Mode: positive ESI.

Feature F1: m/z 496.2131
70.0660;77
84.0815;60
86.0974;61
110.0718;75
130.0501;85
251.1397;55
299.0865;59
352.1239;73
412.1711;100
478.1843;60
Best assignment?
Low-mass fragments fit 130.0501 C5H8NO3+, 110.0718 C5H8N3+, 84.0815 C5H10N+, 70.0660 C4H8N+. Often a marker: 110.0718 (histidine immonium), 84.0815 (lysine or pipecolate immonium), 70.0660 (proline immonium); isomers are possible. Retention 5.4 min.

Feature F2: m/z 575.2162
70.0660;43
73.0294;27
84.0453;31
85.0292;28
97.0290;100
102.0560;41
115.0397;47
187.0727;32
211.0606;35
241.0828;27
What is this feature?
Low-mass fragments fit 115.0397 C5H7O3+, 97.0290 C5H5O2+, 85.0292 C4H5O2+, 84.0453 C4H6NO+, 70.0660 C4H8N+. Often a marker: 84.0453 (glutamate or glutamine fragment), 70.0660 (proline immonium); isomers are possible. Retention 5.4 min.

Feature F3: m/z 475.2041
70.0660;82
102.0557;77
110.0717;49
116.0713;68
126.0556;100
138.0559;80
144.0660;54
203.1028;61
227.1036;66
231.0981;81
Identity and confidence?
Low-mass fragments fit 144.0660 C6H10NO3+, 138.0559 C7H8NO2+, 126.0556 C6H8NO2+, 116.0713 C5H10NO2+, 110.0717 C5H8N3+, 102.0557 C4H8NO2+, 70.0660 C4H8N+. Often a marker: 110.0717 (histidine immonium), 70.0660 (proline immonium); isomers are possible. Retention 5.5 min.

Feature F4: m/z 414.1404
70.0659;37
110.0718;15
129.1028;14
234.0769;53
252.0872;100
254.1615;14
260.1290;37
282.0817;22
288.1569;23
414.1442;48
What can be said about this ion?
Low-mass fragments fit 129.1028 C6H13N2O+, 110.0718 C5H8N3+, 70.0659 C4H8N+. Often a marker: 70.0659 (proline immonium); isomers are possible. Retention 5.4 min.

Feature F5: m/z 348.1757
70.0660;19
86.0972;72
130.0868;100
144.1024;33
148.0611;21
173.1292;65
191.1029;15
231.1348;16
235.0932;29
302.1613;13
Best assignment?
Tentative composition C14H26N3O7+. Retention 5.5 min.
Fragment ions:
  m/z 70.0660 C4H8N+
  m/z 86.0972 C5H12N+
  m/z 130.0868 C6H12NO2+
  m/z 144.1024 C7H14NO2+
  m/z 148.0611 C5H10NO4+
  m/z 173.1292 C8H17N2O2+
  m/z 191.1029 C7H15N2O4+
  m/z 231.1348 C10H19N2O4+
  m/z 235.0932 C8H15N2O6+
Chance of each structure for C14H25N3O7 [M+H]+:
  0.19 Leu-Ser-Glu, CC(C)CC(N)C(=O)NC(CO)C(=O)NC(CCC(=O)O)C(=O)O
  0.08 Ser-Leu-Glu, CC(C)CC(NC(=O)C(N)CO)C(=O)NC(CCC(=O)O)C(=O)O
  0.08 Ile-Glu-Ser, CCC(C)C(N)C(=O)NC(CCC(=O)O)C(=O)NC(CO)C(=O)O
  0.04 Leu-Thr-Asp, CC(C)CC(N)C(=O)NC(C(=O)NC(CC(=O)O)C(=O)O)C(C)O
  0.04 Ser-Ile-Glu, CCC(C)C(NC(=O)C(N)CO)C(=O)NC(CCC(=O)O)C(=O)O
  0.57 none of these

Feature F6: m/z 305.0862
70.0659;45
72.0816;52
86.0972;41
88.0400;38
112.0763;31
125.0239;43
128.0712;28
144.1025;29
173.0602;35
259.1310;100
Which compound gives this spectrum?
Mass differences fit C6H12O6 to 125.0239. Low-mass fragments fit 128.0712 C6H10NO2+, 125.0239 C6H5O3+, 112.0763 C6H10NO+, 88.0400 C3H6NO2+, 86.0972 C5H12N+, 72.0816 C4H10N+, 70.0659 C4H8N+. Often a marker: 86.0972 (leucine or isoleucine immonium), 70.0659 (proline immonium); isomers are possible. Retention 5.5 min.

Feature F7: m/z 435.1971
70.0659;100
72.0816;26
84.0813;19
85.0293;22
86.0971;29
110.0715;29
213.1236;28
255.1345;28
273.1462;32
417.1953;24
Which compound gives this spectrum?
Mass differences fit C6H10O5 to 273.1462, C6H12O6 to 255.1345. Candidate ion formulas, none certain: C18H31N2O10+ (score 0.54, explains 79%). Under C18H31N2O10+: fragments: 273.1462 C12H21N2O5+, 255.1345 C12H19N2O4+, 213.1236 C10H17N2O3+, 86.0971 C5H12N+, 85.0293 C4H5O2+, 84.0813 C5H10N+, 72.0816 C4H10N+, 70.0659 C4H8N+. Retention 5.4 min.

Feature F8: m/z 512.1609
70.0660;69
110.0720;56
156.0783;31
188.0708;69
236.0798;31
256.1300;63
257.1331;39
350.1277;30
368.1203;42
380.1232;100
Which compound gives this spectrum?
Low-mass fragments fit 110.0720 C5H8N3+, 70.0660 C4H8N+. Often a marker: 110.0720 (histidine immonium), 70.0660 (proline immonium); isomers are possible. Retention 5.5 min.

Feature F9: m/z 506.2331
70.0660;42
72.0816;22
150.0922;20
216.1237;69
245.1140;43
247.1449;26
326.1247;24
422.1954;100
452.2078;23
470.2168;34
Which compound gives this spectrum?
Low-mass fragments fit 150.0922 C9H12NO+, 72.0816 C4H10N+, 70.0660 C4H8N+. Often a marker: 70.0660 (proline immonium); isomers are possible. Retention 5.5 min.

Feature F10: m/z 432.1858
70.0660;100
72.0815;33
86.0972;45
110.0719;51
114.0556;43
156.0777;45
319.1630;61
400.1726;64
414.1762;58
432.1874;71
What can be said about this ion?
Mass differences fit H2O to 414.1762. Low-mass fragments fit 156.0777 C6H10N3O2+, 114.0556 C5H8NO2+, 110.0719 C5H8N3+, 86.0972 C5H12N+, 72.0815 C4H10N+, 70.0660 C4H8N+. Often a marker: 110.0719 (histidine immonium), 86.0972 (leucine or isoleucine immonium), 70.0660 (proline immonium); isomers are possible. Retention 5.5 min.

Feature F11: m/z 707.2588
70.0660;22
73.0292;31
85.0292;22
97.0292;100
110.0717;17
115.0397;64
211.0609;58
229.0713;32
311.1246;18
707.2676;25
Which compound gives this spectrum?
Low-mass fragments fit 115.0397 C5H7O3+, 110.0717 C5H8N3+, 97.0292 C5H5O2+, 85.0292 C4H5O2+, 73.0292 C3H5O2+, 70.0660 C4H8N+. Often a marker: 110.0717 (histidine immonium), 70.0660 (proline immonium); isomers are possible. Retention 5.4 min.

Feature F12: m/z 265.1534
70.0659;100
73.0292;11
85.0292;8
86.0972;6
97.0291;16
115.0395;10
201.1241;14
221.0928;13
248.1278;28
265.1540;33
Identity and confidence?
Mass differences fit NH3 to 248.1278. Low-mass fragments fit 115.0395 C5H7O3+, 97.0291 C5H5O2+, 86.0972 C5H12N+, 85.0292 C4H5O2+, 73.0292 C3H5O2+, 70.0659 C4H8N+. Often a marker: 70.0659 (proline immonium); isomers are possible. Retention 5.5 min.

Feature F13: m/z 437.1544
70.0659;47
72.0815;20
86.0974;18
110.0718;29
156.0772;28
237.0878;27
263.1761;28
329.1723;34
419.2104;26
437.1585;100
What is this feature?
Low-mass fragments fit 156.0772 C6H10N3O2+, 110.0718 C5H8N3+, 86.0974 C5H12N+, 72.0815 C4H10N+, 70.0659 C4H8N+. Often a marker: 110.0718 (histidine immonium), 86.0974 (leucine or isoleucine immonium), 70.0659 (proline immonium); isomers are possible. Candidate ion formulas, none certain: C14H26N6O8P+ (score 0.32, explains 94%). Retention 5.5 min.

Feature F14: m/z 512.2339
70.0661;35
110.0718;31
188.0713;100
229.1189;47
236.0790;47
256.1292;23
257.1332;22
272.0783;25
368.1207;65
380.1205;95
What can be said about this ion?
Low-mass fragments fit 110.0718 C5H8N3+. Often a marker: 110.0718 (histidine immonium); isomers are possible. Retention 5.5 min.

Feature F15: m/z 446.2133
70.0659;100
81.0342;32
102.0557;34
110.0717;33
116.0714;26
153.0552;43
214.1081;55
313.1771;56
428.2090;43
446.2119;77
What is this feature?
Low-mass fragments fit 153.0552 C8H9O3+, 116.0714 C5H10NO2+, 110.0717 C5H8N3+, 102.0557 C4H8NO2+, 81.0342 C5H5O+, 70.0659 C4H8N+. Often a marker: 110.0717 (histidine immonium), 70.0659 (proline immonium); isomers are possible. Candidate ion formulas, none certain: C19H32N3O9+ (score 0.31, explains 81%). Retention 5.5 min.

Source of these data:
Source given for the study: cereal vinegar sediment (food)
Acquired on: Q Exactive HF-X
Study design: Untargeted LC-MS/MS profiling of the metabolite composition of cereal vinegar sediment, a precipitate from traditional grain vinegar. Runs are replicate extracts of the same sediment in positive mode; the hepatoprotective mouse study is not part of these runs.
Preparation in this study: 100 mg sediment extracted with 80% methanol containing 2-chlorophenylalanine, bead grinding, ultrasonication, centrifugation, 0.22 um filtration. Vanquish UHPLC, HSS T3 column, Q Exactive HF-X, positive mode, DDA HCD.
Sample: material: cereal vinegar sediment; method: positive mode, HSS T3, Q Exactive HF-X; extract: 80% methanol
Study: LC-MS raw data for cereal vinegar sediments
Tags: cereal vinegar sediment, LC-MS
